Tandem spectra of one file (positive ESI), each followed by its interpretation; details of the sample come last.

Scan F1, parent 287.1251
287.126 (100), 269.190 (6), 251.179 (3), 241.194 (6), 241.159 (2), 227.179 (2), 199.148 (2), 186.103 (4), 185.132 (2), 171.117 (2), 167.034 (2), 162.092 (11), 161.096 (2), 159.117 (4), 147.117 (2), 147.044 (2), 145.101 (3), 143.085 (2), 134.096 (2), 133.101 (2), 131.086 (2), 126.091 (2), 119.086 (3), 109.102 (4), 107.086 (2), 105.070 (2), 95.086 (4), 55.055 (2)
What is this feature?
Likely formula C15H20O4 ([M+Na]+, ion C15H20NaO4+). Estimated probability 0.74. tR 4.0 min.
Peak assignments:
287.126 = C15H20NaO4+ (precursor)
186.103 = C13H14O+•
185.132 = C14H17+
171.117 = C13H15+
167.034 = C8H7O4+
161.096 = C11H13O+
159.117 = C12H15+
147.117 = C11H15+
147.044 = C9H7O2+
145.101 = C11H13+
143.085 = C11H11+
133.101 = C10H13+
131.086 = C10H11+
119.086 = C9H11+
109.102 = C8H13+
107.086 = C8H11+
105.070 = C8H9+
95.086 = C7H11+
55.055 = C4H7+

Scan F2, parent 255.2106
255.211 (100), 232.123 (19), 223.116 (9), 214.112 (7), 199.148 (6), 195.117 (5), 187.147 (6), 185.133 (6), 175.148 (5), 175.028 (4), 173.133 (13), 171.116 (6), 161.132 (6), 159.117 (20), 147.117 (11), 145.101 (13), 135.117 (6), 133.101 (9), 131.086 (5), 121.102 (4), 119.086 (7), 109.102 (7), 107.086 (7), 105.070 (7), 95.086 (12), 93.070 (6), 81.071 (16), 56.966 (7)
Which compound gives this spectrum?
Ion formula probably C19H27+. Estimated probability 0.78. tR 3.8 min.
Peak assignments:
255.211 = C19H27+ (precursor)
199.148 = C15H19+ (loss of C4H8)
185.133 = C14H17+ (loss of C5H10)
175.148 = C13H19+ (loss of C6H8)
173.133 = C13H17+ (loss of C6H10)
171.116 = C13H15+ (loss of C6H12)
161.132 = C12H17+ (loss of C7H10)
159.117 = C12H15+ (loss of C7H12)
147.117 = C11H15+
145.101 = C11H13+
135.117 = C10H15+
133.101 = C10H13+
131.086 = C10H11+
121.102 = C9H13+
119.086 = C9H11+
109.102 = C8H13+
107.086 = C8H11+
105.070 = C8H9+
95.086 = C7H11+
93.070 = C7H9+
81.071 = C6H9+

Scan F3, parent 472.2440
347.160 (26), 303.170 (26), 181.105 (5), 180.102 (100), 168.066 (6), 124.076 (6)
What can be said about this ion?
By mass alone: 168.066 C8H10NO3+, 124.076 C7H10NO+. tR 3.8 min.

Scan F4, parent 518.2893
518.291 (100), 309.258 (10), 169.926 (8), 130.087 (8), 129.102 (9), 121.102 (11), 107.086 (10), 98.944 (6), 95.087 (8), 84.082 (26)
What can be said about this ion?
Ion formula probably C27H45NNaO5S+. This scan alone may not settle the call. Estimated probability 0.69. tR 4.0 min.
Peak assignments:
518.291 = C27H45NNaO5S+ (precursor)
130.087 = C6H12NO2+
121.102 = C9H13+
107.086 = C8H11+
95.087 = C7H11+
84.082 = C5H10N+

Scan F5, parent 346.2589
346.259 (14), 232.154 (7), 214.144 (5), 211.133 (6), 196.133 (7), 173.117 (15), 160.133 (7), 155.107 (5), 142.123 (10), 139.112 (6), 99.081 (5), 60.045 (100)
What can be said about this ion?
By mass alone: 173.117 C9H17O3+, 160.133 C8H18NO2+, 142.123 C8H16NO+, 139.112 C9H15O+, 99.081 C6H11O+. tR 3.7 min.

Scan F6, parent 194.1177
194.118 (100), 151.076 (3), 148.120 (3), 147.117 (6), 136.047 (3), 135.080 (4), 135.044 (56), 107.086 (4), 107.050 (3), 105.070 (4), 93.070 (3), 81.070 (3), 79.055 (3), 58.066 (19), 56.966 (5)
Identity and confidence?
[M]+ of C11H16NO2; best candidate, uncertain: (4-carboxyphenyl)methyl-trimethylazanium, C[N+](C)(C)Cc1ccc(C(=O)O)cc1. Estimated probability 0.53. tR 3.7 min.
Ranked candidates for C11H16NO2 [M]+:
(4-carboxyphenyl)methyl-trimethylazanium, C[N+](C)(C)Cc1ccc(C(=O)O)cc1, p=53%
(3-carboxyphenyl)methyl-trimethylazanium, C[N+](C)(C)Cc1cccc(C(=O)O)c1, p=6%
none of these, p=41%
Peak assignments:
194.118 = C11H16NO2+ (precursor)
151.076 = C9H11O2+ (loss of C2H5N)
135.080 = C9H11O+ (loss of C2H5NO)
135.044 = C8H7O2+ (loss of C3H9N)
107.086 = C8H11+ (loss of C3H5NO2)
107.050 = C7H7O+ (loss of C4H9NO)
105.070 = C8H9+ (loss of C3H7NO2)
93.070 = C7H9+
81.070 = C6H9+
79.055 = C6H7+
58.066 = C3H8N+

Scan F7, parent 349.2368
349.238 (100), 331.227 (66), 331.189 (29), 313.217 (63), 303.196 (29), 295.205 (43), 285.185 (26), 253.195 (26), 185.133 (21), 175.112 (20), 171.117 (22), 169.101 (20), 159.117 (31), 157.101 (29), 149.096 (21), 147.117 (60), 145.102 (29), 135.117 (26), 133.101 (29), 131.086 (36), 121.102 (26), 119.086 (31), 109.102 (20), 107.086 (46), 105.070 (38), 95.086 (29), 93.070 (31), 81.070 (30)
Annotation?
Tentatively Alfadolone, CC12CC(=O)C3C(CCC4CC(O)CCC43C)C1CCC2C(=O)CO or a related isomer (C21H32O4, [M+H]+). Estimated probability 0.67. tR 3.8 min.
Ranked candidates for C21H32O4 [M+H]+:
Alfadolone, CC12CC(=O)C3C(CCC4CC(O)CCC43C)C1CCC2C(=O)CO, p=29%
CC(=O)C1(O)CCC2C3CCC4CC(O)CCC4(C)C3C(=O)CC21C, p=20%
CC(=O)C1CCC2C3CCC4CC(O)C(O)CC4(C)C3C(=O)CC12C, p=7%
none of these, p=44%
Peak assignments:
349.238 = C21H33O4+ (precursor)
331.227 = C21H31O3+ (loss of H2O)
313.217 = C21H29O2+ (loss of 2 H2O)
303.196 = C19H27O3+ (loss of C2H6O)
295.205 = C21H27O+ (loss of 3 H2O)
285.185 = C19H25O2+ (loss of C2H8O2)
253.195 = C19H25+ (loss of C2H8O4)
185.133 = C14H17+
175.112 = C12H15O+
171.117 = C13H15+
169.101 = C13H13+
159.117 = C12H15+
157.101 = C12H13+
149.096 = C10H13O+
147.117 = C11H15+
145.102 = C11H13+
135.117 = C10H15+
133.101 = C10H13+
131.086 = C10H11+
121.102 = C9H13+
119.086 = C9H11+
109.102 = C8H13+
107.086 = C8H11+
105.070 = C8H9+
95.086 = C7H11+
93.070 = C7H9+
81.070 = C6H9+

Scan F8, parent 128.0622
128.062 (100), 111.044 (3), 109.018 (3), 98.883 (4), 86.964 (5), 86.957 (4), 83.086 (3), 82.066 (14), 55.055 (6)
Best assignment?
Unknown. tR 4.0 min.

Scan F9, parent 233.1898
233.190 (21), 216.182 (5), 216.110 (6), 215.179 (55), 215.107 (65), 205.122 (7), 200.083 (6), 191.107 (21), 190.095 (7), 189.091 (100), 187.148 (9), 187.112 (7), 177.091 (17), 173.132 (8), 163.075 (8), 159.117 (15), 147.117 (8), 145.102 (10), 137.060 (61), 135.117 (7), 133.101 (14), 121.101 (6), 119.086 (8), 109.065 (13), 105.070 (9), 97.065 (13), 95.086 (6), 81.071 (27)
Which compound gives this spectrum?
Ion formula probably C16H25O+. Much of the strong signal is not assigned to this ion. tR 3.9 min.

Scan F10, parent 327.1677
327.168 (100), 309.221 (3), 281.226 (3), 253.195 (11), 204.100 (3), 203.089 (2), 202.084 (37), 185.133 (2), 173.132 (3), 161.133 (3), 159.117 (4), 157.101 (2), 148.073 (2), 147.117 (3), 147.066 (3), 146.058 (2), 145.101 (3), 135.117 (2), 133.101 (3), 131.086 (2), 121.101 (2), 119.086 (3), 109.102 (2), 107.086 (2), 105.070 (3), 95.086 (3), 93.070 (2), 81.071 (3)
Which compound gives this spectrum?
Ion formula probably C17H24N2NaO3+. This scan alone may not settle the call. Estimated probability 0.79. tR 3.9 min.
Peak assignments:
327.168 = C17H24N2NaO3+ (precursor)
204.100 = C10H15NNaO2+
202.084 = C10H13NNaO2+
185.133 = C14H17+
173.132 = C13H17+
161.133 = C12H17+
159.117 = C12H15+
157.101 = C12H13+
148.073 = C7H11NNaO+
147.117 = C11H15+
146.058 = C7H9NNaO+
145.101 = C11H13+
135.117 = C10H15+
133.101 = C10H13+
131.086 = C10H11+
121.101 = C9H13+
119.086 = C9H11+
109.102 = C8H13+
107.086 = C8H11+
105.070 = C8H9+
95.086 = C7H11+
93.070 = C7H9+
81.071 = C6H9+

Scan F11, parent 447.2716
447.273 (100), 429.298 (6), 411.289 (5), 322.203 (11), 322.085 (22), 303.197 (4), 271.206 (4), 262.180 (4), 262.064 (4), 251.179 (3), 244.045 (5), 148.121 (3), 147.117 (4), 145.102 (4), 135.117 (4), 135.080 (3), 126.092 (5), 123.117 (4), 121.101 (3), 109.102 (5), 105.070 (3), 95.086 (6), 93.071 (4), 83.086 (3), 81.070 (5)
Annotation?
Likely formula C24H40O6 ([M+Na]+, ion C24H40NaO6+). tR 4.0 min.

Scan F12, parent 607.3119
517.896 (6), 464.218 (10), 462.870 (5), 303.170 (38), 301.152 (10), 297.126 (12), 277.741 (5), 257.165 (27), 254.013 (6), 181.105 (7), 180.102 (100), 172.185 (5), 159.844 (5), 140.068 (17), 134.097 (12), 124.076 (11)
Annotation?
Ion formula probably C33H43N4O7+. Estimated probability 0.72. tR 3.9 min.
Peak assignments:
464.218 = C26H30N3O5+
303.170 = C17H23N2O3+
297.126 = C20H15N3+•
257.165 = C16H21N2O+
180.102 = C10H14NO2+
134.097 = C9H12N+
124.076 = C7H10NO+

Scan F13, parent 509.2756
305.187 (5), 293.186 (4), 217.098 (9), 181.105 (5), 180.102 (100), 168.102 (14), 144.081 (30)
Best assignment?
By mass alone: 144.081 C10H10N+. Ranked ion formulas (unconfirmed): C28H37N4O5+ (score 0.35, explains 87%). tR 3.9 min.

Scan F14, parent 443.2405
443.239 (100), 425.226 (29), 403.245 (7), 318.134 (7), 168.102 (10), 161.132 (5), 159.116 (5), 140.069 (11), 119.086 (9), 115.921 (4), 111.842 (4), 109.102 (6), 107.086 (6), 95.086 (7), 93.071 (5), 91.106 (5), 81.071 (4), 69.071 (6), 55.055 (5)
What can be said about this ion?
Ion formula probably C24H36NaO6+. tR 4.0 min.

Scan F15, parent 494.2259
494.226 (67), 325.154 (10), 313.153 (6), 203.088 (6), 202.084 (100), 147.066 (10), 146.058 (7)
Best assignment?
By mass alone: 147.066 C6H11O4+. Ranked ion formulas (unconfirmed): C25H33N3NaO6+ (score 0.20, explains 91%). tR 3.8 min.

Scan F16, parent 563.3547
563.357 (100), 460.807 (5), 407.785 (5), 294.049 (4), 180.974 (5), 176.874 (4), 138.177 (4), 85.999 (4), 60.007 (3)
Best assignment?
Ion formula probably C30H52NaO8+. This scan alone may not settle the call. tR 3.8 min.

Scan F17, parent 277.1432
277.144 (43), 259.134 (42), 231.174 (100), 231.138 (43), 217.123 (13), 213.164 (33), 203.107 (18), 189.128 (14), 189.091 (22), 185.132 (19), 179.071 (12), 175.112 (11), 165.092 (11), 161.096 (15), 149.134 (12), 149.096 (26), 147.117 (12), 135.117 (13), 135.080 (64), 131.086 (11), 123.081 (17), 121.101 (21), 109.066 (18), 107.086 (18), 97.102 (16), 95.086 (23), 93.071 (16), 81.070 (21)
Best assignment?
Composition C16H21O4+; not identified further. Estimated probability 0.99. tR 3.9 min.
Ranked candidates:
CC(=CCC1=C(C)C(=O)C(C)=C(C)C1=O)CCC(=O)O as [M+H]+, p=10%
Cc1c(C)c(O)c(C=CC2(C)CCC(=O)O2)c(C)c1O as [M+H]+, p=5%
Tocopheronic acid, CC1=C(C)C(=O)C(CCC(C)(O)CCC(=O)O)=C(C)C1=O as [M+H-H2O]+, p=4%
none of these, p=81%
Peak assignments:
277.144 = C16H21O4+ (precursor)
259.134 = C16H19O3+ (loss of H2O)
231.138 = C15H19O2+ (loss of CH2O2)
217.123 = C14H17O2+ (loss of C2H4O2)
203.107 = C13H15O2+ (loss of C3H6O2)
189.128 = C13H17O+ (loss of C3H4O3)
189.091 = C12H13O2+ (loss of C4H8O2)
179.071 = C10H11O3+ (loss of C6H10O)
175.112 = C12H15O+
165.092 = C10H13O2+
161.096 = C11H13O+
149.134 = C11H17+
149.096 = C10H13O+
147.117 = C11H15+
135.117 = C10H15+
135.080 = C9H11O+
131.086 = C10H11+
123.081 = C8H11O+
121.101 = C9H13+
109.066 = C7H9O+
107.086 = C8H11+
97.102 = C7H13+
95.086 = C7H11+
93.071 = C7H9+
81.070 = C6H9+

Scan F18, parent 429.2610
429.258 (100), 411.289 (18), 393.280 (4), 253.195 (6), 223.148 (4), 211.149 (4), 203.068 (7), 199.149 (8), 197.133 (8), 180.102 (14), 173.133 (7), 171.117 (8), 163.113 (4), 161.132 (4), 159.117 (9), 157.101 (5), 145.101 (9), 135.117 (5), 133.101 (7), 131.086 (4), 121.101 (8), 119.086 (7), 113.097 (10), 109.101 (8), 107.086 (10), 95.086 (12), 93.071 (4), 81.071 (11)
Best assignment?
By mass alone: 173.133 C13H17+, 171.117 C13H15+, 159.117 C12H15+, 157.101 C12H13+, 145.101 C11H13+, 135.117 C10H15+, 133.101 C10H13+, 131.086 C10H11+, 121.101 C9H13+, 119.086 C9H11+, 113.097 C7H13O+, 109.101 C8H13+, 107.086 C8H11+, 95.086 C7H11+, 81.071 C6H9+. tR 4.0 min.

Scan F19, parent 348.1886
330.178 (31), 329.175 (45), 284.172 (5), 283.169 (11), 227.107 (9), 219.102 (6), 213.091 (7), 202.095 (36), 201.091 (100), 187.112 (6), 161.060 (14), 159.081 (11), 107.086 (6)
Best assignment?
Likely formula C20H26O5 ([M+H]+, ion C20H27O5+). The selected precursor is its M+1 isotope peak. Estimated probability 0.90. tR 4.0 min.

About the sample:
Organism or sample type: Rattus norvegicus
MS platform: Q Exactive
Material: feces
Extract: methanol-water methanol-water (1:1)
Time: time point 2
Latitude and longitude as deposited: 42.06 N, 87.67 W
Treatment: control diet
Method: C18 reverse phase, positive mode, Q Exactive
Strain: Sprague Dawley
Project: ONR Primary - Stool and Plasma
Tags: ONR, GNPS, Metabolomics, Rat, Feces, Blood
